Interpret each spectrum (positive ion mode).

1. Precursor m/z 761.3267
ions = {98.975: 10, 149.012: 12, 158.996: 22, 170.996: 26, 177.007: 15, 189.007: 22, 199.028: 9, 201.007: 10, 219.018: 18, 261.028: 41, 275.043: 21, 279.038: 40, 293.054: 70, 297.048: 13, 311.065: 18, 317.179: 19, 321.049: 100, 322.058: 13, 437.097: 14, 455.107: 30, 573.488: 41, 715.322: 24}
Precursor loses CH2O2 to 715.322. No formula scored well. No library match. Observed at 4.8 min.

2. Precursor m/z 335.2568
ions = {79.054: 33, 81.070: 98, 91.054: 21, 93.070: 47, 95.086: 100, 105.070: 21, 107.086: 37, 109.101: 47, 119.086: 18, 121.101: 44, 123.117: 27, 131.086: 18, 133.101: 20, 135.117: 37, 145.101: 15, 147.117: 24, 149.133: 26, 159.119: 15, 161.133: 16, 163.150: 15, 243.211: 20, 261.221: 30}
Formula candidates: C21H35O3+ 0.56. Under C21H35O3+: fragment formulas: 261.221 C18H29O+, 243.211 C18H27+, 161.133 C12H17+, 149.133 C11H17+, 147.117 C11H15+, 145.101 C11H13+, 135.117 C10H15+, 133.101 C10H13+, 131.086 C10H11+, 123.117 C9H15+, 121.101 C9H13+, 119.086 C9H11+, 109.101 C8H13+, 107.086 C8H11+, 105.070 C8H9+, 95.086 C7H11+, 93.070 C7H9+, 91.054 C7H7+, 81.070 C6H9+, 79.054 C6H7+. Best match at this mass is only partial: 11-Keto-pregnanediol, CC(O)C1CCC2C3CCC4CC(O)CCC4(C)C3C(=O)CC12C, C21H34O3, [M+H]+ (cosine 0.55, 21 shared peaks). Observed at 4.8 min.

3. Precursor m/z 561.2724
ions = {79.055: (32, "C6H7+"), 81.071: (87, "C6H9+"), 85.029: (36, "C4H5O2+"), 93.070: (64, "C7H9+"), 95.086: (100, "C7H11+"), 99.044: (34, "C5H7O2+"), 107.086: (43, "C8H11+"), 109.030: 68, 109.101: (53, "C8H13+"), 111.044: (71, "C6H7O2+"), 119.087: 31, 121.101: (50, "C9H13+"), 123.119: 29, 127.041: 56, 132.996: (43, "C4H5O3S+"), 133.103: 30, 135.117: (35, "C10H15+"), 149.135: 30, 159.119: 25, 191.004: (60, "C2H7O10+"), 261.222: (58, "C18H29O+"), 335.258: (54, "C21H35O3+")}
Tentative composition C27H45O10S+. Estimated probability 0.76. Observed at 4.8 min.

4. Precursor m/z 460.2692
ions = {107.086: (5, "C8H11+"), 119.086: (100, "C9H11+"), 120.089: 12, 135.080: (24, "C9H11O+"), 415.211: (4, "C24H31O6+ (C2H7N lost)")}
Tentative composition C26H38NO6+. A better scan would help confirm this. Estimated probability 0.81. Observed at 4.8 min.

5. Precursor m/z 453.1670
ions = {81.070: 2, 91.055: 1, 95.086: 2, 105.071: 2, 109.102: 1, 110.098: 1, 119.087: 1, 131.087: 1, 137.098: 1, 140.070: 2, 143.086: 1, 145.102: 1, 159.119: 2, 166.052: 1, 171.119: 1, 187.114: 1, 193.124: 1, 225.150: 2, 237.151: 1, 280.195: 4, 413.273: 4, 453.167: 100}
Fragments with one fitting formula: 145.102 C11H13+, 143.086 C11H11+, 109.102 C8H13+, 105.071 C8H9+, 95.086 C7H11+, 91.055 C7H7+, 81.070 C6H9+. Possible markers: 91.055 (benzyl or tropylium). No formula scored well. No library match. Observed at 4.8 min.

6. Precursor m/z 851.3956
ions = {81.070: (6, "C6H9+"), 86.097: 5, 95.086: (6, "C7H11+"), 146.982: 20, 335.259: (6, "C21H35O3+"), 437.193: 100, 438.197: 29, 481.232: (12, "C30H34NaO4+"), 540.306: 15, 541.306: (7, "C37H42NaO2+"), 575.503: 28, 576.511: 4}
Tentative composition C48H60NaO12+. Estimated probability 0.56. Observed at 4.8 min.

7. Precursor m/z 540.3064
ions = {79.054: (5, "C6H7+"), 81.070: (10, "C6H9+"), 86.097: (30, "C5H12N+"), 93.070: (5, "C7H9+"), 95.086: (9, "C7H11+"), 109.102: 4, 121.101: (4, "C9H13+"), 146.982: (100, "C2H5NaO4P+"), 240.175: (5, "C17H22N+"), 335.258: 22, 336.262: 7, 357.240: 8, 481.232: (48, "C23H39NaO7P+ (C3H9N lost)"), 482.237: 13, 540.307: (21, "C26H48NNaO7P+ (precursor)")}
A weak lead: LPC 18:3, C26H48NO7P, [M+Na]+. Estimated probability 0.63. Observed at 4.9 min.

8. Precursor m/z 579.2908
ions = {79.055: (8, "C6H7+"), 81.070: (33, "C6H9+"), 93.070: (13, "C7H9+"), 95.086: (34, "C7H11+"), 98.984: (43, "H4O4P+"), 107.087: 12, 109.030: 7, 109.101: (22, "C8H13+"), 119.086: (10, "C9H11+"), 121.101: (15, "C9H13+"), 123.117: (13, "C9H15+"), 133.101: (11, "C10H13+"), 135.117: (11, "C10H15+"), 147.119: 7, 149.135: 9, 155.010: (100, "C3H8O5P+"), 245.226: (11, "C18H29+"), 261.221: (24, "C18H29O+"), 263.237: (16, "C18H31O+"), 337.273: (43, "C21H37O3+"), 338.276: 13, 353.275: 9}
Tentative composition C27H48O11P+. Estimated probability 0.81. Observed at 4.9 min.

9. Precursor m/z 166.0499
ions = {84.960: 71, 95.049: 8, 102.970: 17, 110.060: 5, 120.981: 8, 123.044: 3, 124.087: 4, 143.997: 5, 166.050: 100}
Likely calcium adduct ion: CaC2H12N3O3+. Estimated probability 0.59. Observed at 4.9 min.

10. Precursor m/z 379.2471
ions = {81.071: (2, "C6H9+"), 93.070: (1, "C7H9+"), 95.086: (1, "C7H11+"), 97.066: (1, "C6H9O+"), 105.071: (1, "C8H9+"), 107.087: 2, 109.102: (1, "C8H13+"), 119.086: (1, "C9H11+"), 121.102: (1, "C9H13+"), 123.117: (1, "C9H15+"), 137.097: (1, "C9H13O+"), 143.088: 1, 145.102: (1, "C11H13+"), 156.037: 1, 205.087: (3, "C12H13O3+"), 209.118: (1, "C12H17O3+"), 221.116: (1, "C13H17O3+"), 265.143: (1, "C15H21O4+"), 277.142: (1, "C16H21O4+"), 333.167: 4, 340.290: 1, 379.246: (100, "C22H35O5+ (precursor)")}
Tentative composition C22H35O5+. Estimated probability 0.57. Observed at 4.9 min.
Candidates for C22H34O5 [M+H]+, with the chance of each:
  vitexilactone, CC(=O)OC1CC(C)C(O)(CCC2=CC(=O)OC2)C2(C)CCCC(C)(C)C12, p=15%
  CC1C2(CC3C(C)(C)CCCC3(C)C1(O)CCC1=CC(=O)OC1)OCCO2, p=9%
  CC(=O)OC1CC(C)C(O)(CCC2=CCOC2=O)C2(C)CCCC(C)(C)C12, p=3%
  none of these, p=73%

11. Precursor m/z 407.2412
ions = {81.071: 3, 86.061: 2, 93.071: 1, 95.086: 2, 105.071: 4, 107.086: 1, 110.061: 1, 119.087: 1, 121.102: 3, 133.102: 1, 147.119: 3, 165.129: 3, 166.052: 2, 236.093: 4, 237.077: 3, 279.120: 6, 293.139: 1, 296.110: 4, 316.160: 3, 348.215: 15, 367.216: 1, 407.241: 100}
Ion formula C21H36NaO6+; adduct and structure open. Another ion of the same compound would help confirm this. Observed at 4.9 min.

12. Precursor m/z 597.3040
ions = {79.054: (7, "C6H7+"), 81.070: (29, "C6H9+"), 83.086: (8, "C6H11+"), 93.070: (11, "C7H9+"), 95.086: (27, "C7H11+"), 97.101: (5, "C7H13+"), 98.984: (19, "H4O4P+"), 105.070: (4, "C8H9+"), 107.086: (10, "C8H11+"), 109.101: (13, "C8H13+"), 119.086: (5, "C9H11+"), 121.101: (9, "C9H13+"), 123.117: (7, "C9H15+"), 133.101: (6, "C10H13+"), 135.117: (5, "C10H15+"), 155.010: (33, "C3H8O5P+"), 245.226: (5, "C18H29+"), 263.237: (9, "C18H31O+"), 317.063: (4, "C9H18O10P+"), 337.273: (100, "C21H37O3+"), 338.277: 29, 447.347: 4}
A weak lead: LPI 18:2, C27H49O12P, [M+H]+. Estimated probability 0.64. Observed at 4.9 min.

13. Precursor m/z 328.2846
ions = {75.064: 46, 79.055: (12, "C6H7+"), 81.070: (37, "C6H9+"), 83.086: (16, "C6H11+"), 93.070: (23, "C7H9+"), 95.086: (34, "C7H11+"), 97.102: (12, "C7H13+"), 98.984: 13, 105.071: 14, 107.086: (19, "C8H11+"), 109.101: (16, "C8H13+"), 121.101: (20, "C9H13+"), 124.088: 11, 133.102: (13, "C10H13+"), 135.118: 12, 149.134: 11, 165.114: (15, "C10H15NO+•"), 207.125: 13, 280.263: (23, "C18H34NO+ (CH4O2 lost)"), 298.279: 12, 310.273: (22, "C19H36NO2+ (H2O lost)"), 328.285: (100, "C19H38NO3+ (precursor)")}
Ion formula C19H38NO3+; adduct and structure open. A better scan would help confirm this. Estimated probability 0.97. Observed at 4.9 min.

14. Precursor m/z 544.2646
ions = {81.070: (10, "C6H9+"), 83.086: (5, "C6H11+"), 95.086: (10, "C7H11+"), 110.021: (10, "C3H5NNaO2+"), 119.087: (4, "C9H11+"), 120.966: 37, 207.998: (100, "C3H8NNaO6P+"), 209.005: 4, 305.216: 10, 337.274: (26, "C21H37O3+"), 338.277: 8, 457.232: (9, "C21H39NaO7P+ (C3H5NO2 lost)")}
Likely the lipid LPS 18:2 (C24H44NO9P, [M+Na]+). Estimated probability 0.76. Observed at 4.9 min.

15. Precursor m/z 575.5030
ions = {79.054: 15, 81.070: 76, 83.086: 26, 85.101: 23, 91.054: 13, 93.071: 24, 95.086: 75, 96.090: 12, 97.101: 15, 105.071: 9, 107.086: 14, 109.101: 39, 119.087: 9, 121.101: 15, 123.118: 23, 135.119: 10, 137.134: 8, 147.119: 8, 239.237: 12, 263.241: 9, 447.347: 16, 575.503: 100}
Formula candidates: C37H67O4+ 0.59. If right, neutral C37H66O4, [M+H]+. Under C37H67O4+: main product ions: 447.347 C28H47O4+, 239.237 C16H31O+, 121.101 C9H13+, 109.101 C8H13+, 107.086 C8H11+, 105.071 C8H9+, 97.101 C7H13+, 95.086 C7H11+, 93.071 C7H9+, 91.054 C7H7+, 85.101 C6H13+, 83.086 C6H11+, 81.070 C6H9+, 79.054 C6H7+. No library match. Observed at 5.0 min.

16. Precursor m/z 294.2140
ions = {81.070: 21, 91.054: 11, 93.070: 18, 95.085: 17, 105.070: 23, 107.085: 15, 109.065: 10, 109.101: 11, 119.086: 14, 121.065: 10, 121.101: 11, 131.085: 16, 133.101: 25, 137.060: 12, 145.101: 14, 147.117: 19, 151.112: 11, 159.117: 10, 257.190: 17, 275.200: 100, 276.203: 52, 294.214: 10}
Ion formula C18H29O3+; adduct and structure open. What was isolated is the M+1 isotope of that ion. Estimated probability 0.91. Observed at 5.0 min.

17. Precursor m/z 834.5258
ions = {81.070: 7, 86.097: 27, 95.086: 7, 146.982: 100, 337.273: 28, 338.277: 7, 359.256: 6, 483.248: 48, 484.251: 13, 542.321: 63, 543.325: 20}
Fragments with one fitting formula: 95.086 C7H11+, 86.097 C5H12N+, 81.070 C6H9+. Possible markers: 86.097 (leucine or isoleucine immonium). No formula scored well. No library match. Observed at 5.0 min.

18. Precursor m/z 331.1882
ions = {105.034: (8, "C7H5O+"), 149.060: (100, "C9H9O2+"), 150.063: 7, 331.188: (64, "C18H28NaO4+ (precursor)")}
Tentatively 2-(2-heptoxyethoxy)ethyl benzoate, CCCCCCCOCCOCCOC(=O)c1ccccc1 (C18H28O4, [M+Na]+). Estimated probability 0.57. Observed at 5.0 min.
Candidates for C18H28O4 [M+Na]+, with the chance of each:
  2-(2-heptoxyethoxy)ethyl benzoate, CCCCCCCOCCOCCOC(=O)c1ccccc1, p=57%
  none of these, p=43%

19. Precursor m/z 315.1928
ions = {81.071: (1, "C6H9+"), 95.086: (1, "C7H11+"), 105.034: (2, "C7H5O+"), 109.101: (2, "C8H13+"), 121.103: 1, 136.112: 3, 137.096: (2, "C9H13O+"), 149.060: (16, "C9H9O2+"), 150.063: 2, 155.107: (2, "C9H15O2+"), 164.107: 2, 182.118: 8, 183.123: 1, 200.128: 4, 256.190: 2, 315.193: (100, "C18H28NaO3+ (precursor)")}
Tentative composition C18H28NaO3+. Estimated probability 0.58. Observed at 5.0 min.
Candidates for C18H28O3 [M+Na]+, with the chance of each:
  2-nonoxyethyl benzoate, CCCCCCCCCOCCOC(=O)c1ccccc1, p=50%
  none of these, p=50%

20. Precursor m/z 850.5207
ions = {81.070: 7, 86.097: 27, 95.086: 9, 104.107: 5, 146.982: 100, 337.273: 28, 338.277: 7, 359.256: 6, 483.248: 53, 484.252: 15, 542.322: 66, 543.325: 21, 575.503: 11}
Fragments with one fitting formula: 104.107 C5H14NO+, 95.086 C7H11+, 86.097 C5H12N+, 81.070 C6H9+. No formula scored well. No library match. Observed at 5.0 min.

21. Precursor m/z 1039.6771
ions = {86.097: (11, "C5H12N+"), 104.107: (30, "C5H14NO+"), 125.000: (5, "C2H6O4P+"), 184.073: (100, "C5H15NO4P+"), 185.077: 5, 337.273: (10, "C21H37O3+"), 520.340: 17, 521.343: 5}
Tentative composition C52H101N2O14P2+. Class: Glycerophospholipids. Estimated probability 0.84. Observed at 5.0 min.

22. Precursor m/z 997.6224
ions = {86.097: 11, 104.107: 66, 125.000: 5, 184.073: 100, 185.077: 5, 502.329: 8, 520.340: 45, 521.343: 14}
Fragments with one fitting formula: 104.107 C5H14NO+, 86.097 C5H12N+. Possible markers: 104.107 (choline). No formula scored well. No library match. Observed at 5.0 min.

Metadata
Sample origin: Zea mays with Bacillus subtilis
Mass spectrometer: Q-Exactive
Study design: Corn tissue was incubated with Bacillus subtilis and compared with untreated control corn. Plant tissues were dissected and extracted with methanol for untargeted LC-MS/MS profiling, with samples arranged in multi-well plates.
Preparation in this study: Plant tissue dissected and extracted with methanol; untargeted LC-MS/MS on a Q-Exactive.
Material: corn plant tissue
Extract: methanol
Treatment: Bacillus subtilis inoculation
Title: Corn-Bacillus Interaction V
